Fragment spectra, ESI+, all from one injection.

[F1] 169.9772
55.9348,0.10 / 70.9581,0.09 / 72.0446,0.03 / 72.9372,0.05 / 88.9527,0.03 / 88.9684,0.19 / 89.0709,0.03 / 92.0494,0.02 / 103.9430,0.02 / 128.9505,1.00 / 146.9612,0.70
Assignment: Likely inorganic or metal-containing ion. Confidence 0.80. Retention 3.1 min.

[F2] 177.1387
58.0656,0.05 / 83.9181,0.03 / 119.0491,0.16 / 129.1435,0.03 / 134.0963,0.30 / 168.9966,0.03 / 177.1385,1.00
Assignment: Likely formula C11H16N2 ([M+H]+, ion C11H17N2+). Confidence 0.71. Retention 3.9 min.
Ranked candidates for C11H16N2 [M+H]+: 1-methyl-3-phenylpiperazine, CN1CCNC(c2ccccc2)C1, p=0.15 | 1-(3-Methylphenyl)piperazine, Cc1cccc(N2CCNCC2)c1, p=0.10 | 1-(4-methylphenyl)piperazine, Cc1ccc(N2CCNCC2)cc1, p=0.03 | none of these, p=0.72
Peak assignments: 58.0656 C3H8N+ | 134.0963 C9H12N+ (C2H5N lost) | 177.1385 precursor

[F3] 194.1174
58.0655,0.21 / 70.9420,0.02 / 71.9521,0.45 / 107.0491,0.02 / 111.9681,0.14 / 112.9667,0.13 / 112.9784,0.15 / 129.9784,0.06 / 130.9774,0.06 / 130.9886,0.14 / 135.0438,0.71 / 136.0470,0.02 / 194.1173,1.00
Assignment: Likely formula C11H16NO2 ([M]+, ion C11H16NO2+). Retention 3.8 min.

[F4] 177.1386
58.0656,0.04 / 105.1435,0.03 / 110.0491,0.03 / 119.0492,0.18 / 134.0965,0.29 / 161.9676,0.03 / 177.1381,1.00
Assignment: Likely formula C11H16N2 ([M+H]+, ion C11H17N2+). Confidence 0.71. Retention 3.4 min.
Ranked candidates for C11H16N2 [M+H]+: 1-methyl-3-phenylpiperazine, CN1CCNC(c2ccccc2)C1, p=0.15 | 1-(3-Methylphenyl)piperazine, Cc1cccc(N2CCNCC2)c1, p=0.10 | 1-(4-methylphenyl)piperazine, Cc1ccc(N2CCNCC2)cc1, p=0.03 | none of these, p=0.72
Peak assignments: 58.0656 C3H8N+ | 134.0965 C9H12N+ (C2H5N lost) | 177.1381 precursor

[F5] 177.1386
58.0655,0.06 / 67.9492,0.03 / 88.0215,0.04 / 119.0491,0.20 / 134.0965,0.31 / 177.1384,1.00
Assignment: Likely formula C11H16N2 ([M+H]+, ion C11H17N2+). Confidence 0.72. Retention 3.1 min.
Ranked candidates for C11H16N2 [M+H]+: 1-methyl-3-phenylpiperazine, CN1CCNC(c2ccccc2)C1, p=0.15 | 1-(3-Methylphenyl)piperazine, Cc1cccc(N2CCNCC2)c1, p=0.10 | 1-(4-methylphenyl)piperazine, Cc1ccc(N2CCNCC2)cc1, p=0.03 | none of these, p=0.72
Peak assignments: 58.0655 C3H8N+ | 134.0965 C9H12N+ (C2H5N lost) | 177.1384 precursor

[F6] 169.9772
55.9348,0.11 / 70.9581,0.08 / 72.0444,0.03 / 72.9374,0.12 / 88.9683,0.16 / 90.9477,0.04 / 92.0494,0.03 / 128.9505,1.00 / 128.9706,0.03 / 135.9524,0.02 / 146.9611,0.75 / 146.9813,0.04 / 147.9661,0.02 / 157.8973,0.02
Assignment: Likely inorganic or metal-containing ion. Confidence 0.80. Retention 3.5 min.

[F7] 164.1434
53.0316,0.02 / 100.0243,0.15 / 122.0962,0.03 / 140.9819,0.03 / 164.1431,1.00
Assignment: Likely formula C11H17N ([M+H]+, ion C11H18N+). Retention 3.7 min.

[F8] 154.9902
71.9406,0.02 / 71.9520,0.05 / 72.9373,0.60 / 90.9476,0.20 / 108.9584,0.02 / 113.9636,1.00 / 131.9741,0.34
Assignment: Likely inorganic or metal-containing ion. Confidence 0.80. Retention 3.1 min.

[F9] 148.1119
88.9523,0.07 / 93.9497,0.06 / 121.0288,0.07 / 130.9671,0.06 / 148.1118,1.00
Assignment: Tentative composition C10H14N+. Retention 3.7 min.

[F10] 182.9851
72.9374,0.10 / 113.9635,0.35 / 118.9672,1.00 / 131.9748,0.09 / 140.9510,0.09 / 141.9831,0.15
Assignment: Likely inorganic or metal-containing ion. Confidence 0.80. Retention 3.8 min.

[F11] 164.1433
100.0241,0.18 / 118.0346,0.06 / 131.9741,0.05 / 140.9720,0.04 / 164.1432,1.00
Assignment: Tentative composition C11H18N+. Retention 3.5 min.

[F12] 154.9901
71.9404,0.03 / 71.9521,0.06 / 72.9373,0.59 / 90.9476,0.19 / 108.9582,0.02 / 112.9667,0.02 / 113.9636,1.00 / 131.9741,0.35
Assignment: Likely inorganic or metal-containing ion. Confidence 0.80. Retention 3.5 min.

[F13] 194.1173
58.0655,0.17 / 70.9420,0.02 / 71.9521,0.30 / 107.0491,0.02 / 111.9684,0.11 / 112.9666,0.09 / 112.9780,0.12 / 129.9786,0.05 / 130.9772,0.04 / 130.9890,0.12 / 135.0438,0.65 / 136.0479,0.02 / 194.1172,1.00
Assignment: Likely formula C11H16NO2 ([M]+, ion C11H16NO2+). Confidence 0.81. Retention 3.1 min.
Ranked candidates for C11H16NO2 [M]+: (4-carboxyphenyl)methyl-trimethylazanium, C[N+](C)(C)Cc1ccc(C(=O)O)cc1, p=0.48 | (3-carboxyphenyl)methyl-trimethylazanium, C[N+](C)(C)Cc1cccc(C(=O)O)c1, p=0.03 | none of these, p=0.49
Peak assignments: 58.0655 C3H8N+ | 135.0438 C8H7O2+ (C3H9N lost) | 194.1172 precursor

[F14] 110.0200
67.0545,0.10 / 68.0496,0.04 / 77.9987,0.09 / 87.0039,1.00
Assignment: Reads as magnesium adduct ion (MgC2H4N3O+). A better scan would help confirm this. Confidence 0.90. Retention 3.1 min.

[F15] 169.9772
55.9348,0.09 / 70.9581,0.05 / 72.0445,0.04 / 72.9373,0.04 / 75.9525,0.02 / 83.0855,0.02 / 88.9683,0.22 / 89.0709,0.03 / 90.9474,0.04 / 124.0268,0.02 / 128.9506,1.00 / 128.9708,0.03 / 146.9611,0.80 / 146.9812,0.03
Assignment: Likely inorganic or metal-containing ion. Confidence 0.80. Retention 3.7 min.

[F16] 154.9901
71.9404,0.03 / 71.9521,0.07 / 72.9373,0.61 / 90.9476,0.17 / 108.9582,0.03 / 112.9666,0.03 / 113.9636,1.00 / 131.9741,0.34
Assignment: Likely inorganic or metal-containing ion. Confidence 0.80. Retention 3.6 min.

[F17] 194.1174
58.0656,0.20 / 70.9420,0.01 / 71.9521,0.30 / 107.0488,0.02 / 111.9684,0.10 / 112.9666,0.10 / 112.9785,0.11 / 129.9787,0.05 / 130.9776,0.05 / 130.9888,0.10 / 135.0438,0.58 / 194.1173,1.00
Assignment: Likely formula C11H16NO2 ([M]+, ion C11H16NO2+). Confidence 0.81. Retention 3.5 min.
Ranked candidates for C11H16NO2 [M]+: (4-carboxyphenyl)methyl-trimethylazanium, C[N+](C)(C)Cc1ccc(C(=O)O)cc1, p=0.48 | (3-carboxyphenyl)methyl-trimethylazanium, C[N+](C)(C)Cc1cccc(C(=O)O)c1, p=0.03 | none of these, p=0.49
Peak assignments: 58.0656 C3H8N+ | 135.0438 C8H7O2+ (C3H9N lost) | 194.1173 precursor

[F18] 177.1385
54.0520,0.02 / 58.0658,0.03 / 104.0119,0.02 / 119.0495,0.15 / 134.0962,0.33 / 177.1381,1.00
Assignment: Likely formula C11H16N2 ([M+H]+, ion C11H17N2+). Confidence 0.88. Retention 3.7 min.
Ranked candidates for C11H16N2 [M+H]+: 1-(3-Methylphenyl)piperazine, Cc1cccc(N2CCNCC2)c1, p=0.20 | 1-(4-methylphenyl)piperazine, Cc1ccc(N2CCNCC2)cc1, p=0.05 | Ortho-Methylphenylpiperazine, Cc1ccccc1N1CCNCC1, p=0.03 | 1-methyl-3-phenylpiperazine, CN1CCNC(c2ccccc2)C1, p=0.03 | none of these, p=0.69
Peak assignments: 58.0658 C3H8N+ | 134.0962 C9H12N+ (C2H5N lost) | 177.1381 precursor

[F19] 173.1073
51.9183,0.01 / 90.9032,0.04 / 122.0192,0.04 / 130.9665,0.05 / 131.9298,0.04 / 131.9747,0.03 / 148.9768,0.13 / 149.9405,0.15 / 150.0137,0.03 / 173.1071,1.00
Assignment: Likely inorganic or metal-containing ion. A better scan would help confirm this. Confidence 0.78. Retention 3.5 min.

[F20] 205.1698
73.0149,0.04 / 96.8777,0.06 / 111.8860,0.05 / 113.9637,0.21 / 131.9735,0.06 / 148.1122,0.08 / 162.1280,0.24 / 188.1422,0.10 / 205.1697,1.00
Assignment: Tentative composition C13H21N2+. This ion alone may not settle the call. Retention 3.7 min.

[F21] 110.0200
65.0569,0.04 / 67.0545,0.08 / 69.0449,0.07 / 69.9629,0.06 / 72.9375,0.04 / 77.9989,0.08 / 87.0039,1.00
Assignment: Reads as magnesium adduct ion (MgC2H4N3O+). A better scan would help confirm this. Confidence 0.90. Retention 3.3 min.

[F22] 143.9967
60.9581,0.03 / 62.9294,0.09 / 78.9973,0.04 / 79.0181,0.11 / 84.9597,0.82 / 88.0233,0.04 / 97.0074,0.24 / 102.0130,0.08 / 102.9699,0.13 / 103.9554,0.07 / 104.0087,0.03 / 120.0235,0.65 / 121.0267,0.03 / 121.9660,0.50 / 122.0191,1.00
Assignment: Likely inorganic or metal-containing ion. A better scan would help confirm this. Confidence 0.78. Retention 3.8 min.

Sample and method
Instrument: Q Exactive
Study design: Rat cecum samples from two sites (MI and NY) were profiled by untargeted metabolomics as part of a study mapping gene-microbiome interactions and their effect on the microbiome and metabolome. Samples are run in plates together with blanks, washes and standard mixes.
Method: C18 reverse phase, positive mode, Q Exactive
Run type: blank
Project: CMI - SEED - Cecum Metabolomics
Keywords: rat, cecum, SEED, CMI
Repository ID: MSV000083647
